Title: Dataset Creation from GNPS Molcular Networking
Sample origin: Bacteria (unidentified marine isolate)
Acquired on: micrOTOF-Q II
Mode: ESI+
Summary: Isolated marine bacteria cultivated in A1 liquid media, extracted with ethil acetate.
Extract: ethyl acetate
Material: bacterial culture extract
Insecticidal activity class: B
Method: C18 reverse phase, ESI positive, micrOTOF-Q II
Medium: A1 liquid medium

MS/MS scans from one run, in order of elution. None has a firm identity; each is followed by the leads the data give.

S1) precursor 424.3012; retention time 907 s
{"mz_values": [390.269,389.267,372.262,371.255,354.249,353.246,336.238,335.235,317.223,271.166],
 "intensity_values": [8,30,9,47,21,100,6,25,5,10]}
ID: [M+NH4]+ of C24H38O5; probably 7-Ketodeoxycholic acid, CC(CCC(=O)O)C1CCC2C3C(=O)CC4CC(O)CCC4(C)C3CC(O)C12C or a near isomer. Class: Steroids and steroid derivatives.
Ranked candidates for C24H38O5 [M+NH4]+: 7-Ketodeoxycholic acid, CC(CCC(=O)O)C1CCC2C3C(=O)CC4CC(O)CCC4(C)C3CC(O)C12C: 47% | none of these: 53%
Peaks: 389.267 C24H37O4+ (loss of H2O + NH3) | 371.255 C24H35O3+ (loss of 2 H2O + NH3) | 353.246 C24H33O2+ (loss of H9NO3) | 335.235 C24H31O+ (loss of H11NO4)

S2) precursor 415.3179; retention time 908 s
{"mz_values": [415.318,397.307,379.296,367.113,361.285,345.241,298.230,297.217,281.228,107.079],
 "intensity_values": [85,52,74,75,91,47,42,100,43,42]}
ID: Ion formula probably C27H43O3+.

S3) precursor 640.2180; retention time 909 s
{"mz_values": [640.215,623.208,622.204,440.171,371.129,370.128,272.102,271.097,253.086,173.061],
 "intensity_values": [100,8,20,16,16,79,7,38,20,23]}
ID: Precursor loses H2O to 622.204. Ranked ion formulas (unconfirmed): C31H39NNaO10S+ 0.16. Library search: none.

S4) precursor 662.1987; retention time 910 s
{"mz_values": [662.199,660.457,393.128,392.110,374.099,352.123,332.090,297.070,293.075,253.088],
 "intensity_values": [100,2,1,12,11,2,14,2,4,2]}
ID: No formula scored well. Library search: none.

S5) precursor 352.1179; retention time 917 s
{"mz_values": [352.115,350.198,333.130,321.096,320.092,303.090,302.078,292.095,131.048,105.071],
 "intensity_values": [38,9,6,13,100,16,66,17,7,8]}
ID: C20H18NO5+; most likely C20H17NO5 as [M+H]+. No structure assigned.
Peaks: 352.115 precursor | 320.092 C19H14NO4+ (loss of CH4O) | 302.078 C19H12NO3+ (loss of CH6O2) | 292.095 C18H14NO3+ (loss of C2H4O2) | 131.048 C9H7O+ | 105.071 C8H9+

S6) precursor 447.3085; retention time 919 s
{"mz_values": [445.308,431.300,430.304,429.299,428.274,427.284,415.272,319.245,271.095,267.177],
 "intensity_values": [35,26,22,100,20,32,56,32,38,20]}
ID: Precursor loses H2O to 429.299. No formula scored well. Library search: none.

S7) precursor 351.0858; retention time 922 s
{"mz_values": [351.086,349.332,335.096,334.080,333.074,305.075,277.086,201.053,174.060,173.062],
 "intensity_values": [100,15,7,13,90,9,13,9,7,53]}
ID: Ion formula probably C20H15O6+.
Peaks: 351.086 precursor | 333.074 C20H13O5+ (loss of H2O) | 277.086 C18H13O3+ (loss of C2H2O3) | 201.053 C12H9O3+ (loss of C8H6O3)

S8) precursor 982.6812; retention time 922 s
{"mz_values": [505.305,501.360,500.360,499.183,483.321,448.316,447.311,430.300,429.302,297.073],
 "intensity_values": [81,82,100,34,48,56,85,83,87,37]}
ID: C54H96NO14+; most likely C27H46O7 as [2M+NH4]+. No structure assigned. Class: Steroids and steroid derivatives. This ion alone may not settle the call.
Peaks: 505.305 C36H41O2+ | 501.360 C31H49O5+ | 500.360 C27H50NO7+ | 483.321 C34H43O2+ | 448.316 C30H42NO2+ | 447.311 C27H43O5+ | 297.073 C17H13O5+

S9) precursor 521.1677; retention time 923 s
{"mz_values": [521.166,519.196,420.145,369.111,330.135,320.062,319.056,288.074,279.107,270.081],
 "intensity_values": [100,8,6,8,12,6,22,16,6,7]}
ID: Ranked ion formulas (unconfirmed): C24H30N2O9P+ 0.25. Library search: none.

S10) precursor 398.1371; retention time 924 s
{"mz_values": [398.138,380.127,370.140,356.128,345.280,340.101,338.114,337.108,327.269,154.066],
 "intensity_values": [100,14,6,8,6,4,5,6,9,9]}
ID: Ion formula probably C20H20F4NO3+.
Peaks: 398.138 precursor | 380.127 C20H18F4NO2+ (loss of H2O) | 370.140 C19H20F4NO2+ (loss of CO) | 356.128 C18H18F4NO2+ (loss of C2H2O) | 338.114 C18H16F4NO+ (loss of C2H4O2)

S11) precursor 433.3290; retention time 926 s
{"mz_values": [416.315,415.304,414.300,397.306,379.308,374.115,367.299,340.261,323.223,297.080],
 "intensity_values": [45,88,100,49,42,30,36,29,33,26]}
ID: Precursor loses 2 H2O to 397.306. No formula scored well. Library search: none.

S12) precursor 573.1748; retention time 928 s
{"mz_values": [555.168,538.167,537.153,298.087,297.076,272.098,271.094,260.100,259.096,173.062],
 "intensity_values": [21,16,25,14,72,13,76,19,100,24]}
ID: Precursor loses 2 H2O to 537.153. No formula scored well. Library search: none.

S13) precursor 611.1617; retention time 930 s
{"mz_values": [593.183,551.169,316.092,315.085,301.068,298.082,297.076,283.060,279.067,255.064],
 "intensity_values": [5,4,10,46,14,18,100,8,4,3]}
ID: Ion formula probably C27H31O16+.
Peaks: 315.085 C17H15O6+ | 301.068 C16H13O6+ | 297.076 C17H13O5+ | 283.060 C16H11O5+ | 279.067 C10H15O9+

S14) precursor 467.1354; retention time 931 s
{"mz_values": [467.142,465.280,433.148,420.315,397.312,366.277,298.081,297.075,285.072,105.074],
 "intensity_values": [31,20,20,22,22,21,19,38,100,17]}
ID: Precursor loses H2S to 433.148. Ranked ion formulas (unconfirmed): C23H23N4O5S+ 0.09. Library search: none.

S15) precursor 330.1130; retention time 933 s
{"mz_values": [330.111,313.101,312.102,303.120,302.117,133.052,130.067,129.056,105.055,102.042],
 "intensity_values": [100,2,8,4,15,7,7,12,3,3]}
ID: Precursor loses H2O to 312.102, CO to 302.117. Ranked ion formulas (unconfirmed): C13H20N3O5S+ 0.09. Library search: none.

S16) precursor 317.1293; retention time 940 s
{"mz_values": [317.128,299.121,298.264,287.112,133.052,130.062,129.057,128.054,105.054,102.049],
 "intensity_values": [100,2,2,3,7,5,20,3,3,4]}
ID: Low-mass fragments fit 105.054 C4H9O3+. No formula scored well. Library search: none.

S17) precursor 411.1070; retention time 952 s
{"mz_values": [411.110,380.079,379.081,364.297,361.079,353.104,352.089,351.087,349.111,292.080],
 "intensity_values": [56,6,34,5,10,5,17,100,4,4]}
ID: Precursor loses CH4O to 379.081, C2H4O2 to 351.087. Ranked ion formulas (unconfirmed): C19H19F3N2O3P+ 0.19. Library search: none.

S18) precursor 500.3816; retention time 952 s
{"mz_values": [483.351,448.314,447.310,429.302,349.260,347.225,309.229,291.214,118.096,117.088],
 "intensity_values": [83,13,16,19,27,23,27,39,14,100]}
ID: Precursor loses NH3 to 483.351. Low-mass fragments fit 118.096 C4H12N3O+. Ranked ion formulas (unconfirmed): C25H50N5O5+ 0.27. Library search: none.

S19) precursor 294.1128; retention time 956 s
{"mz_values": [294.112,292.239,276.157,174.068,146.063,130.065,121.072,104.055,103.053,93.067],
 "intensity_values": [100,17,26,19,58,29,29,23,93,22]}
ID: Ion formula probably C18H16NO3+.

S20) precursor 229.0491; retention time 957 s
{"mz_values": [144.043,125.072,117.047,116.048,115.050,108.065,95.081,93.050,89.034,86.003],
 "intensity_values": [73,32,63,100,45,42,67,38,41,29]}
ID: Low-mass fragments fit 125.072 C6H9N2O+. No formula scored well. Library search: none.

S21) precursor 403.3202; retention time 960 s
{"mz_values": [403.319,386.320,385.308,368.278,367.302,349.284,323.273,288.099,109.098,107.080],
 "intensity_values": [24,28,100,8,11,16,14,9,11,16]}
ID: Ion formula probably C26H43O3+.
Peaks: 403.319 precursor | 385.308 C26H41O2+ (loss of H2O) | 367.302 C26H39O+ (loss of 2 H2O) | 349.284 C26H37+ (loss of 3 H2O) | 323.273 C24H35+ (loss of C2H8O3)

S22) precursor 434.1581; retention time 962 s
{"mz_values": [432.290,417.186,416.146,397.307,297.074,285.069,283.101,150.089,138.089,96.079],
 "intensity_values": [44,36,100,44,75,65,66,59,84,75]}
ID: Precursor loses H2O to 416.146. Ranked ion formulas (unconfirmed): C17H28N3O8S+ 0.11. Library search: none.

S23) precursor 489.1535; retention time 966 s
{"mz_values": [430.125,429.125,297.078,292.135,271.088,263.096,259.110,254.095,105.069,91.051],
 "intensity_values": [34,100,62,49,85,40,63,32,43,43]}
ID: No formula scored well. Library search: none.

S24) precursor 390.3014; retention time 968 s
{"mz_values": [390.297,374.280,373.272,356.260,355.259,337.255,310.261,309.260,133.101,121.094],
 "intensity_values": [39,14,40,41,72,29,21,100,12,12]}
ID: Precursor loses NH3 to 373.272. Low-mass fragments fit 133.101 C10H13+. No formula scored well. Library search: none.

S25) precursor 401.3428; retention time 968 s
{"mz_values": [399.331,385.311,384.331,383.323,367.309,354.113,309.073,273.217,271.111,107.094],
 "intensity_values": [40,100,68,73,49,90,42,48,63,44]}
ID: Ion formula probably C27H45O2+. Much of the strong signal is not assigned to this ion.

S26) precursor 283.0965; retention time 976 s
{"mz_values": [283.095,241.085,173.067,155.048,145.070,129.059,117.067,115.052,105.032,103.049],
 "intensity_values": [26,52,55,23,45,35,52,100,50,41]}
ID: Precursor loses C2H2O to 241.085. Low-mass fragments fit 103.049 C3H7N2O2+. No formula scored well. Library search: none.

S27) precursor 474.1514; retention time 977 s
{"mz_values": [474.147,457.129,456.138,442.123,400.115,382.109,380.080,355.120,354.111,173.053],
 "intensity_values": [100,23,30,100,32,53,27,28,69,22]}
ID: Precursor loses H2O to 456.138, CH4O to 442.123. Low-mass fragments fit 173.053 C6H9N2O4+. Ranked ion formulas (unconfirmed): C19H28N3O9S+ 0.35. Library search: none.

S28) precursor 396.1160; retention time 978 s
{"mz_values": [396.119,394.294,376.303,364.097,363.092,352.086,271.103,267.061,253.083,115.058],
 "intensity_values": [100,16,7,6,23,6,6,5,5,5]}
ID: No formula scored well. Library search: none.

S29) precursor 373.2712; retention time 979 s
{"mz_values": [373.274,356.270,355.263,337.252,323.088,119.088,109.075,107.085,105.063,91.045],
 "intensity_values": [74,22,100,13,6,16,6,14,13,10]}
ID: Ion formula probably C24H37O3+.
Peaks: 373.274 precursor | 355.263 C24H35O2+ (loss of H2O) | 337.252 C24H33O+ (loss of 2 H2O) | 107.085 C8H11+

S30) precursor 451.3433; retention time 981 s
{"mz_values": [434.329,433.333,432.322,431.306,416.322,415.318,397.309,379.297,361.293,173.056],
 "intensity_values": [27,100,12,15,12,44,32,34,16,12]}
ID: Ion formula probably C27H47O5+.
Peaks: 433.333 C27H45O4+ (loss of H2O) | 415.318 C27H43O3+ (loss of 2 H2O) | 397.309 C27H41O2+ (loss of 3 H2O) | 379.297 C27H39O+ (loss of H8O4) | 361.293 C20H41O5+ (loss of C7H6)

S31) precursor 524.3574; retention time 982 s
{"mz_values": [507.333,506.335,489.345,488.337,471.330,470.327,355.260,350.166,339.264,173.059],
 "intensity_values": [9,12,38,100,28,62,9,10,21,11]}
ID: Ion formula probably C29H50NO7+.
Peaks: 507.333 C29H47O7+ (loss of NH3) | 488.337 C29H46NO5+ (loss of 2 H2O) | 470.327 C29H44NO4+ (loss of 3 H2O) | 173.059 C11H9O2+

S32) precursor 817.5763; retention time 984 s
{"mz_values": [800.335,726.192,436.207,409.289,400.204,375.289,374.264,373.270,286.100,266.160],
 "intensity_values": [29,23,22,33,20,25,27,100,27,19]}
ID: Ion formula probably C48H81O10+. A better scan would help confirm this.

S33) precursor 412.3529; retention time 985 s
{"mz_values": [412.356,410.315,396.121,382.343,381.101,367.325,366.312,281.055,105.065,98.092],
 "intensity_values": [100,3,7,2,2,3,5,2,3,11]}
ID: Precursor loses CH2O to 382.343, C2H6O to 366.312. No formula scored well. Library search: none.

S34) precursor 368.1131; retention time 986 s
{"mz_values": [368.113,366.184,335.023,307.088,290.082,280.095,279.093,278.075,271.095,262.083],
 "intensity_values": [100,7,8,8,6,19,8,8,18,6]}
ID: Ion formula probably C20H18NO6+.
